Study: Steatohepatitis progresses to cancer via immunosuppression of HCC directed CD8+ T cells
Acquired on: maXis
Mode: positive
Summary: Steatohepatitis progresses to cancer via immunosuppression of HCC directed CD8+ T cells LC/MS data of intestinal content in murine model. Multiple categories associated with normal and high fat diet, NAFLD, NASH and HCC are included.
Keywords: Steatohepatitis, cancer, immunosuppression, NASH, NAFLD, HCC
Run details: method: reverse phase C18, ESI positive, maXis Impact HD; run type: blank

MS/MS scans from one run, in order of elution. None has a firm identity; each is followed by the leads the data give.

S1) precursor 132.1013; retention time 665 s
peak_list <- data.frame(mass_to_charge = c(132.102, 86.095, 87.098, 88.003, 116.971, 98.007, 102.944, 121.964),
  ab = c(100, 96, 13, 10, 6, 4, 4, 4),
  annotation = c("C6H14NO2+ precursor", "C5H12N+", NA, NA, NA, NA, NA, NA))
-> Likely formula C6H13NO2 ([M+H]+, ion C6H14NO2+). This scan alone may not settle the call.
Chance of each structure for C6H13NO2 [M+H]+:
  Isoleucine, CCC(C)C(N)C(=O)O: 0.27
  Leucine, CC(C)CC(N)C(=O)O: 0.04
  something else: 0.69

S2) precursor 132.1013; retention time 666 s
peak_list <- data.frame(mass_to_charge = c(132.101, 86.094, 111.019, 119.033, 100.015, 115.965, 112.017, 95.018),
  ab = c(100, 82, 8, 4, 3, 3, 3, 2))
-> Ion formula C6H14NO2+; adduct and structure open. This scan alone may not settle the call.

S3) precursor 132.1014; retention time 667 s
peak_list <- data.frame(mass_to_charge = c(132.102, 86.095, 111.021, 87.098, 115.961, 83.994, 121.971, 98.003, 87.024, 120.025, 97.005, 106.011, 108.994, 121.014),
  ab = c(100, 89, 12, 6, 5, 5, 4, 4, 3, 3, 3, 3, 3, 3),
  annotation = c("C6H14NO2+ precursor", "C5H12N+", NA, NA, NA, NA, NA, NA, NA, NA, NA, NA, NA, NA))
-> Likely formula C6H13NO2 ([M+H]+, ion C6H14NO2+). This scan alone may not settle the call.
Chance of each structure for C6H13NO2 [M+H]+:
  Leucine, CC(C)CC(N)C(=O)O: 0.16
  Isoleucine, CCC(C)C(N)C(=O)O: 0.03
  something else: 0.81

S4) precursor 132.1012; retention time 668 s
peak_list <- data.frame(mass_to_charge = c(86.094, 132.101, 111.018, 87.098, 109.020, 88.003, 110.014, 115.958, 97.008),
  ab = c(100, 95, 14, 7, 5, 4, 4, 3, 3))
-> Ion formula C6H14NO2+; adduct and structure open. This scan alone may not settle the call.

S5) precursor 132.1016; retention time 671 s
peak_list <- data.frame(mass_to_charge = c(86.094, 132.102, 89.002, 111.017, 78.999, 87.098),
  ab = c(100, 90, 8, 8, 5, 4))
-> Ion formula C6H14NO2+; adduct and structure open. This scan alone may not settle the call.

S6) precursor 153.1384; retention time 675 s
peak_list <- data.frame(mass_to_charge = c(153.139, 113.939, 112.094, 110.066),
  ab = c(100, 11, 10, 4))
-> Ion formula probably C9H17N2+. This scan alone may not settle the call.

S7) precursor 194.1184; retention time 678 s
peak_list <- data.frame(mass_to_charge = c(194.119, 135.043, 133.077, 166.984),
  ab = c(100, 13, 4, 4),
  annotation = c("C11H16NO2+ precursor", "C8H7O2+", NA, NA))
-> Ion formula probably C11H16NO2+.

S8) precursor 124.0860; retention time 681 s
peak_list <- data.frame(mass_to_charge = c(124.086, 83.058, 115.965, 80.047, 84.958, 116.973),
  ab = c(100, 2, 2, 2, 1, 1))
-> Ion formula C6H10N3+; adduct and structure open. This scan alone may not settle the call.

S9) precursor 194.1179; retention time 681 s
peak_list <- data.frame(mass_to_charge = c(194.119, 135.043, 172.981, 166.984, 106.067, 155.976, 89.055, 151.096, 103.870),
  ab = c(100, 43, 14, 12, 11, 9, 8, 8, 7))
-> Ion formula probably C11H16NO2+.

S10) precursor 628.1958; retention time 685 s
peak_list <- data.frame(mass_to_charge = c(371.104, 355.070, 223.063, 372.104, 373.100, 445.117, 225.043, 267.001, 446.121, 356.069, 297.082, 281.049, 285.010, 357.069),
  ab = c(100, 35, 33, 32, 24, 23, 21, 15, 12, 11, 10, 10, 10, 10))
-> Likely siloxane background ion.

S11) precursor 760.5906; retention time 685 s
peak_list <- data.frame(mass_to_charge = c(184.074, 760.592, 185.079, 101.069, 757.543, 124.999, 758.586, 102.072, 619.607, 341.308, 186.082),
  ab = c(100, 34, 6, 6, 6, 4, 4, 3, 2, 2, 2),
  annotation = c(NA, "C42H83NO8P+ precursor", NA, NA, NA, "C2H6O4P+", NA, NA, NA, NA, NA))
-> Likely formula C42H82NO8P ([M+H]+, ion C42H83NO8P+).

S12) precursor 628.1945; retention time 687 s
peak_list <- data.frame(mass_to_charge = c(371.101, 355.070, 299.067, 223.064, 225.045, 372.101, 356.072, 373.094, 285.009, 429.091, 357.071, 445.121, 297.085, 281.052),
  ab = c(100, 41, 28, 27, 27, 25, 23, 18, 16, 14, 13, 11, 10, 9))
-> Likely siloxane background ion.

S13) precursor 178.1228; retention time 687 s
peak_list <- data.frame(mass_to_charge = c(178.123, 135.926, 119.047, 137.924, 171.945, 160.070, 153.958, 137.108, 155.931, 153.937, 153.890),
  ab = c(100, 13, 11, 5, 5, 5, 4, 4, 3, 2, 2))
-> Ion formula C11H16NO+; adduct and structure open. This scan alone may not settle the call.

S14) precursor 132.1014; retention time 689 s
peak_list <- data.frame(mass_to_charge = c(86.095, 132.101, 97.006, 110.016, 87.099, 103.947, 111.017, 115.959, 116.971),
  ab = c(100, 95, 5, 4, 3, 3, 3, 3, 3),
  annotation = c("C5H12N+", "C6H14NO2+ precursor", NA, NA, NA, NA, NA, NA, NA))
-> Tentatively Leucine, CC(C)CC(N)C(=O)O or a related isomer (C6H13NO2, [M+H]+). Likely class: Carboxylic acids and derivatives. This scan alone may not settle the call.
Chance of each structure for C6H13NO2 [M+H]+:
  Leucine, CC(C)CC(N)C(=O)O: 0.57
  Isoleucine, CCC(C)C(N)C(=O)O: 0.06
  something else: 0.37

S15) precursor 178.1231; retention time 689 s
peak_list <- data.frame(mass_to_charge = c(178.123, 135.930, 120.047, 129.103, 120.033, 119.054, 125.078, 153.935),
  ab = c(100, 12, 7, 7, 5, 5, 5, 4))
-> Ion formula C11H16NO+; adduct and structure open. This scan alone may not settle the call.

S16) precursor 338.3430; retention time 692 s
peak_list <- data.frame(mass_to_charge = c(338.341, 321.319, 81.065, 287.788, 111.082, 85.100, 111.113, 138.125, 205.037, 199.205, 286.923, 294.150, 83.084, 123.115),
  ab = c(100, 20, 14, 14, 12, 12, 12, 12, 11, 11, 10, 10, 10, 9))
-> Ion formula C22H44NO+; adduct and structure open. This scan alone may not settle the call.

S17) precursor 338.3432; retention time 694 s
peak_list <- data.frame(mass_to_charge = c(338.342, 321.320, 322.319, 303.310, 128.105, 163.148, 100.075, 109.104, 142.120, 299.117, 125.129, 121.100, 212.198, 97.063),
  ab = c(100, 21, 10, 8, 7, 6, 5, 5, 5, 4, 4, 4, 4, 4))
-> Ion formula probably C22H44NO+.

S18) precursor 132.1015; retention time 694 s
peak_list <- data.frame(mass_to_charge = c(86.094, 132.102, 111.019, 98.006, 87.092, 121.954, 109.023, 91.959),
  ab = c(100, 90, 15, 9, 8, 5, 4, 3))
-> Ion formula C6H14NO2+; adduct and structure open. This scan alone may not settle the call.

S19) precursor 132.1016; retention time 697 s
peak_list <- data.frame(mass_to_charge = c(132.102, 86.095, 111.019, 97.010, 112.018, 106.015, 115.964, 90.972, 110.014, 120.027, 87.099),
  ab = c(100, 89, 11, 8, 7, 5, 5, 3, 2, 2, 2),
  annotation = c("C6H14NO2+ precursor", "C5H12N+", NA, NA, NA, NA, NA, NA, NA, NA, NA))
-> Tentatively Leucine, CC(C)CC(N)C(=O)O or a related isomer (C6H13NO2, [M+H]+). This scan alone may not settle the call.
Chance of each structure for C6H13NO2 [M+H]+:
  Leucine, CC(C)CC(N)C(=O)O: 0.58
  Isoleucine, CCC(C)C(N)C(=O)O: 0.08
  something else: 0.34

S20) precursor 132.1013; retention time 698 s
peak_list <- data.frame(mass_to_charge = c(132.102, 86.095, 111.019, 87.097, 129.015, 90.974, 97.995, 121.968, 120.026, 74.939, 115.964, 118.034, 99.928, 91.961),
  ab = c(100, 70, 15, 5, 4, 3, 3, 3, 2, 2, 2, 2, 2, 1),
  annotation = c("C6H14NO2+ precursor", "C5H12N+", NA, NA, NA, NA, NA, NA, NA, NA, NA, NA, NA, NA))
-> Tentatively Leucine, CC(C)CC(N)C(=O)O or a related isomer (C6H13NO2, [M+H]+). This scan alone may not settle the call.
Chance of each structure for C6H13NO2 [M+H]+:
  Leucine, CC(C)CC(N)C(=O)O: 0.59
  Isoleucine, CCC(C)C(N)C(=O)O: 0.05
  something else: 0.36

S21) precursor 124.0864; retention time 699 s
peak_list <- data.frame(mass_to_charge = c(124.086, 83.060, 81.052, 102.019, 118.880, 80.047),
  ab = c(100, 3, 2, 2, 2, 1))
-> Ion formula probably C6H10N3+. This scan alone may not settle the call.

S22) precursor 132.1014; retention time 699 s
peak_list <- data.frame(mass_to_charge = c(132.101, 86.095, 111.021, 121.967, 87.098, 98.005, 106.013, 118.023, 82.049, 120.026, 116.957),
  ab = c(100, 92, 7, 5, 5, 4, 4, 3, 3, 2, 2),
  annotation = c("C6H14NO2+ precursor", "C5H12N+", NA, NA, NA, NA, NA, NA, NA, NA, NA))
-> Tentatively Leucine, CC(C)CC(N)C(=O)O or a related isomer (C6H13NO2, [M+H]+). This scan alone may not settle the call.
Chance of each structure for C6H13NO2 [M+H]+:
  Leucine, CC(C)CC(N)C(=O)O: 0.59
  Isoleucine, CCC(C)C(N)C(=O)O: 0.05
  something else: 0.36

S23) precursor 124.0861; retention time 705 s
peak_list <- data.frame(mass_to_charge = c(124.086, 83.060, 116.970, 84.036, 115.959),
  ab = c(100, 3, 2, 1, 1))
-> Ion formula C6H10N3+; adduct and structure open. This scan alone may not settle the call.

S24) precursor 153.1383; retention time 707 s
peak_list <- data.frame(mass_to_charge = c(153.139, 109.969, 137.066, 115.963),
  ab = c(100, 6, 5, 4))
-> Ion formula probably C9H17N2+. This scan alone may not settle the call.

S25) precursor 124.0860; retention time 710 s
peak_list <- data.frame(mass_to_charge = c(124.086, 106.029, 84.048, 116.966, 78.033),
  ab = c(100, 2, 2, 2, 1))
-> Ion formula probably C6H10N3+. This scan alone may not settle the call.

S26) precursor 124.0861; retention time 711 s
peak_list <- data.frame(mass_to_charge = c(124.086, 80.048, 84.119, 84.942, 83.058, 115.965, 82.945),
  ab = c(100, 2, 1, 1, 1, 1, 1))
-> Ion formula C6H10N3+; adduct and structure open. This scan alone may not settle the call.

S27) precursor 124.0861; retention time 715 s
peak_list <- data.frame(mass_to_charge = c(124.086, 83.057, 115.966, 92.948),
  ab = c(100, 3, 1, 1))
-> Ion formula probably C6H10N3+. This scan alone may not settle the call.

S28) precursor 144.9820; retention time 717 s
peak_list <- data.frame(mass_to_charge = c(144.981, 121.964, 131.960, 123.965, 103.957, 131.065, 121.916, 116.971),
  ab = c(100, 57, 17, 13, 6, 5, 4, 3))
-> Likely inorganic or metal-containing ion.

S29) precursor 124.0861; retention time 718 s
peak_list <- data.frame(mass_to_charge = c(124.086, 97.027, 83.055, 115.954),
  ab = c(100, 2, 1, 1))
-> Ion formula probably C6H10N3+. This scan alone may not settle the call.
